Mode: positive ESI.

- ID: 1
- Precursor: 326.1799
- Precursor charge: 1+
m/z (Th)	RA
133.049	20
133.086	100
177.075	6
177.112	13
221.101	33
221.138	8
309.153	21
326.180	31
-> Tentatively 1,3,6,9,12,15,18-heptaoxacycloicosan-2-one, O=C1OCCOCCOCCOCCOCCOCCO1 (C13H24O8, [M+NH4]+). (p = 0.70). RT 4.2 min.
Fragment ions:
- 133.049 C5H9O4+
- 133.086 C6H13O3+
- 177.075 C7H13O5+
- 177.112 C8H17O4+
- 221.101 C9H17O6+
- 221.138 C10H21O5+
- 309.153 C13H25O8+ (NH3 lost)
- 326.180 C13H28NO8+ precursor
Structure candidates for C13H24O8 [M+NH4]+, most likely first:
- 0.70 1,3,6,9,12,15,18-heptaoxacycloicosan-2-one, O=C1OCCOCCOCCOCCOCCOCCO1
- 0.05 1,4,7,10,13,16-hexaoxacyclooctadecane-2-carboxylic acid, O=C(O)C1COCCOCCOCCOCCOCCO1
- 0.25 none of these

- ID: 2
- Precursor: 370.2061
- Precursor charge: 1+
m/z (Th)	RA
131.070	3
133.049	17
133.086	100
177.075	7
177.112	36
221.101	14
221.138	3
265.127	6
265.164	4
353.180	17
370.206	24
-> Precursor loses NH3 to 353.180. Tentative formulas, best first: C15H32NO9+, score 0.82. Top candidate: [M+NH4]+ of C15H28O9. Assuming C15H32NO9+: peaks explained: 353.180 C15H29O9+, 265.164 C12H25O6+, 265.127 C11H21O7+, 221.101 C9H17O6+, 177.112 C8H17O4+, 177.075 C7H13O5+, 133.086 C6H13O3+, 133.049 C5H9O4+. RT 4.3 min.

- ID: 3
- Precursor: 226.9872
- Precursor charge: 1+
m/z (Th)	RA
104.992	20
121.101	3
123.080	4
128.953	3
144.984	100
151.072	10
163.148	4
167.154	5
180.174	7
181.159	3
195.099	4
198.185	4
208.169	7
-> Likely salt cluster ion: C4H7O5Na4+. (p = 0.97). RT 3.3 min.

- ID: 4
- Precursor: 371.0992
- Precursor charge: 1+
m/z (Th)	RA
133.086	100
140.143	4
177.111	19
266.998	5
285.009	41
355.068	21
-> Likely siloxane background ion. (p = 0.95). RT 3.7 min.

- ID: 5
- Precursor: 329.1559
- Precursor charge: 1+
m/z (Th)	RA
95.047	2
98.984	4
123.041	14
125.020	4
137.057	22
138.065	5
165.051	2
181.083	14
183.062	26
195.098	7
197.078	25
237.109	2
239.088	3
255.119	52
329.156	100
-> Tentative formulas, best first: C14H26NaO7+, score 0.15. RT 4.2 min.

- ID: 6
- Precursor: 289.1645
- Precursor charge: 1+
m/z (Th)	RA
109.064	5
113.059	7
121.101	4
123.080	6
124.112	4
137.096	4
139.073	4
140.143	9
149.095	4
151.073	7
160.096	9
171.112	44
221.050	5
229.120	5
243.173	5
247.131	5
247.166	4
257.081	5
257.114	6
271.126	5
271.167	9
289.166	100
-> Best ion formula, uncertain: C14H25O6+. The call may need more than this one scan. RT 4.6 min.

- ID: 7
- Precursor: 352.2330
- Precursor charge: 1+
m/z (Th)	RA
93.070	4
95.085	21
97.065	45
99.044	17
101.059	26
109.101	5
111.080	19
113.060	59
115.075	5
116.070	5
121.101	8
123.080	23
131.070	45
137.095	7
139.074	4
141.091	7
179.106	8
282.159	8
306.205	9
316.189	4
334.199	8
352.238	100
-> Tentative formulas, best first: C16H34NO7+, score 0.62. Assuming C16H34NO7+: peaks explained: 179.106 C11H15O2+, 141.091 C8H13O2+, 137.095 C9H13O+, 131.070 C6H11O3+, 123.080 C8H11O+, 121.101 C9H13+, 115.075 C6H11O2+, 113.060 C6H9O2+, 111.080 C7H11O+, 109.101 C8H13+, 101.059 C5H9O2+, 99.044 C5H7O2+, 97.065 C6H9O+, 95.085 C7H11+, 93.070 C7H9+. RT 4.6 min.

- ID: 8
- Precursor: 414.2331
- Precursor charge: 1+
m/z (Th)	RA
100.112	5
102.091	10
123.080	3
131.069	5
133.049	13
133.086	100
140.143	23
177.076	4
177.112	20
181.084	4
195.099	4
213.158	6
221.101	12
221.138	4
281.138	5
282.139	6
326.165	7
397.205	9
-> Low-mass fragments fit 140.143 C9H18N+. RT 4.7 min.

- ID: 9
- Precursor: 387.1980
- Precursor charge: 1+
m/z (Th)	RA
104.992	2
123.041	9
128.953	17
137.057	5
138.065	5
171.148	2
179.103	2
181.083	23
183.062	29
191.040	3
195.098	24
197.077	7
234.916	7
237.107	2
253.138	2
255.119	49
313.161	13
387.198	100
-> C17H32NaO8+; most likely C17H32O8 as [M+Na]+. No structure assigned. (p = 0.82). RT 3.3 min.
Fragment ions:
- 123.041 C5H8NaO2+
- 137.057 C6H10NaO2+
- 179.103 C9H16NaO2+
- 181.083 C8H14NaO3+
- 183.062 C7H12NaO4+
- 195.098 C9H16NaO3+
- 197.077 C8H14NaO4+
- 255.119 C11H20NaO5+
- 313.161 C14H26NaO6+ (C3H6O2 lost)
- 387.198 C17H32NaO8+ precursor

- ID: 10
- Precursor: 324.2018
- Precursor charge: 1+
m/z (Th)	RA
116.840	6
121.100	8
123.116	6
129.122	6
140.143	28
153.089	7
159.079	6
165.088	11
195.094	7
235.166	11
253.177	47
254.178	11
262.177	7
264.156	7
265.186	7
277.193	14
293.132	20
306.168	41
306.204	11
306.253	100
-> Low-mass fragments fit 140.143 C9H18N+, 123.116 C9H15+, 121.100 C9H13+. RT 4.7 min.

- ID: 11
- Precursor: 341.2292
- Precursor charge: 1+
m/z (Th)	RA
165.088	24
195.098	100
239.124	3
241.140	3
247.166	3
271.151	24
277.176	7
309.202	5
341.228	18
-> Tentative formulas, best first: C17H34NaO5+, score 0.13. RT 4.4 min.

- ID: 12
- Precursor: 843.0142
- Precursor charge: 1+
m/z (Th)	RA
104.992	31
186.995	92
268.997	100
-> Likely salt cluster ion: C20H30O20Na11+. (p = 0.66). RT 3.2 min.

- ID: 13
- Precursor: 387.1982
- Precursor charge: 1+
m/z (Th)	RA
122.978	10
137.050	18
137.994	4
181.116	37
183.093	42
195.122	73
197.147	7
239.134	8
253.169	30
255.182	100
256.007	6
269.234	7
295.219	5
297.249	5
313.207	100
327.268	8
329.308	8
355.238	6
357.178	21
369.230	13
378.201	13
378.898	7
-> Best ion formula, uncertain: C17H32NaO8+. This scan alone may not settle the call. Some main peaks are unassigned, so the spectrum may be mixed. RT 4.4 min.

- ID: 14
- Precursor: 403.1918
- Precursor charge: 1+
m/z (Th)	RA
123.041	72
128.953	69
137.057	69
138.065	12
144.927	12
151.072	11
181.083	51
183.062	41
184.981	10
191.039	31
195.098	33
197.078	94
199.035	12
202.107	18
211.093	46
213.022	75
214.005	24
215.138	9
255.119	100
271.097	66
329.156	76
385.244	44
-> C17H32NaO9+; most likely C17H32O9 as [M+Na]+. No structure assigned. This scan alone may not settle the call. (p = 0.71). RT 3.3 min.
Fragment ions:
- 123.041 C5H8NaO2+
- 137.057 C6H10NaO2+
- 151.072 C7H12NaO2+
- 181.083 C8H14NaO3+
- 183.062 C7H12NaO4+
- 195.098 C9H16NaO3+
- 197.078 C8H14NaO4+
- 211.093 C9H16NaO4+
- 255.119 C11H20NaO5+

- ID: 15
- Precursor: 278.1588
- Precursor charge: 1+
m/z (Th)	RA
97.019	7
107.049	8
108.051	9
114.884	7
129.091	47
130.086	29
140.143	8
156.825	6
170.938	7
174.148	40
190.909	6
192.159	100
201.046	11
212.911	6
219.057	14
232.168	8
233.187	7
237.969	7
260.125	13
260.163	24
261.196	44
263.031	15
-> Precursor loses C3H2O3 to 192.159. Low-mass fragments fit 140.143 C9H18N+. RT 4.2 min.

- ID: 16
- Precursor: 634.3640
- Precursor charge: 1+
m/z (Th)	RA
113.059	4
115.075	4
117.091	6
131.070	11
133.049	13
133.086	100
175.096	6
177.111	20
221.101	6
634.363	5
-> C27H56NO15+; most likely C27H52O15 as [M+NH4]+. No structure assigned. (p = 0.88). RT 4.7 min.
Fragment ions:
- 115.075 C6H11O2+
- 117.091 C6H13O2+
- 131.070 C6H11O3+
- 133.049 C5H9O4+
- 133.086 C6H13O3+
- 175.096 C8H15O4+
- 177.111 C8H17O4+
- 221.101 C9H17O6+
- 634.363 C27H56NO15+ precursor
Structure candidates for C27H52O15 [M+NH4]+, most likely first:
- 0.09 C=COCCOCCOCCOCCOCCOCCOCCOCCOCCOCCOCCOCCOC(=O)O (in silico)
- 0.03 CC(=O)OCCOCCOCCOCCOCCOCCOCCOCCOCCOCCOCCOCCC(=O)O
- 0.03 C=COC(=O)OCCOCCOCCOCCOCCOCCOCCOCCOCCOCCOCCOCCO (in silico)
- 0.85 none of these

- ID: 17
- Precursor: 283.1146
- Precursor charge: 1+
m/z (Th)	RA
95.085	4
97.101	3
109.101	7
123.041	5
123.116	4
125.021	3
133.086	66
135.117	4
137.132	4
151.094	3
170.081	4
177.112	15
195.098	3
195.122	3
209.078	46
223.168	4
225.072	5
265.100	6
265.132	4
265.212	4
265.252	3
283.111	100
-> Low-mass fragments fit 123.116 C9H15+, 109.101 C8H13+, 95.085 C7H11+. Tentative formulas, best first: C12H20NaO6+, score 0.27. RT 3.4 min.

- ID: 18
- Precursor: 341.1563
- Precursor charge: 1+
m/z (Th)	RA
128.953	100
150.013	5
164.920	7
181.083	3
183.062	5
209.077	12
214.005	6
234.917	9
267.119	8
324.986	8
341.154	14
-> Best ion formula, uncertain: C15H26NaO7+. The call may need more than this one scan. Some main peaks are unassigned, so the spectrum may be mixed. RT 3.4 min.

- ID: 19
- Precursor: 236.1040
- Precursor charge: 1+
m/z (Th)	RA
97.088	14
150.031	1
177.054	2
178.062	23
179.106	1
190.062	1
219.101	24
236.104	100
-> Tentative formulas, best first: C11H14N3O3+, score 0.19. RT 3.5 min.

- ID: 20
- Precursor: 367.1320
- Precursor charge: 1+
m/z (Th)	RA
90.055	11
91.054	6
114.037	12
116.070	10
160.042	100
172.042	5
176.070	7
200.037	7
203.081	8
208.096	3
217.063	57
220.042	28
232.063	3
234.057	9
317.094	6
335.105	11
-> Tentatively COC(=O)C(NC(=O)Cc1ccccc1)C1NC(C(=O)O)C(C)(C)S1 or a related isomer (C17H22N2O5S, [M+H]+). Class: Carboxylic acids and derivatives. (p = 0.52). RT 3.9 min.
Fragment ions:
- 90.055 C3H8NO2+
- 91.054 C7H7+
- 114.037 C5H8NS+
- 116.070 C5H10NO2+
- 160.042 C6H10NO2S+
- 172.042 C7H10NO2S+
- 176.070 C10H10NO2+
- 200.037 C8H10NO3S+
- 203.081 C11H11N2O2+
- 220.042 C11H10NO2S+
- 234.057 C12H12NO2S+
- 317.094 C16H17N2O3S+ (CH6O2 lost)
- 335.105 C16H19N2O4S+ (CH4O lost)
Structure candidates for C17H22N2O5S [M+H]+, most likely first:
- 0.42 COC(=O)C(NC(=O)Cc1ccccc1)C1NC(C(=O)O)C(C)(C)S1
- 0.58 none of these

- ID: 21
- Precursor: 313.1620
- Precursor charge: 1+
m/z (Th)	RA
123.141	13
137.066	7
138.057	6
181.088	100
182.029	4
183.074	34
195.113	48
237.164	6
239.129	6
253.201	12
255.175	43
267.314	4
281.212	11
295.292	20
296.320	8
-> Best ion formula, uncertain: C14H26NaO6+. This scan alone may not settle the call. Some main peaks are unassigned, so the spectrum may be mixed. RT 4.2 min.

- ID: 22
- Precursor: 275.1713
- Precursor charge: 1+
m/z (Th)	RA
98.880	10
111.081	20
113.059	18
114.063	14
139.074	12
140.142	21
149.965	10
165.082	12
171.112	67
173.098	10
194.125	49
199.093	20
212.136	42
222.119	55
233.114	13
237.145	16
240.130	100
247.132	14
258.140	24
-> Low-mass fragments fit 140.142 C9H18N+. RT 3.9 min.

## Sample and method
Species: Homo sapiens
MS platform: LTQ Orbitrap Velos
Run details: time: 12 h; method: lipidomics LC-MS/MS, HSST3 column, positive mode; material: primary lung fibroblasts; treatment: icMERS-CoV infection
Project: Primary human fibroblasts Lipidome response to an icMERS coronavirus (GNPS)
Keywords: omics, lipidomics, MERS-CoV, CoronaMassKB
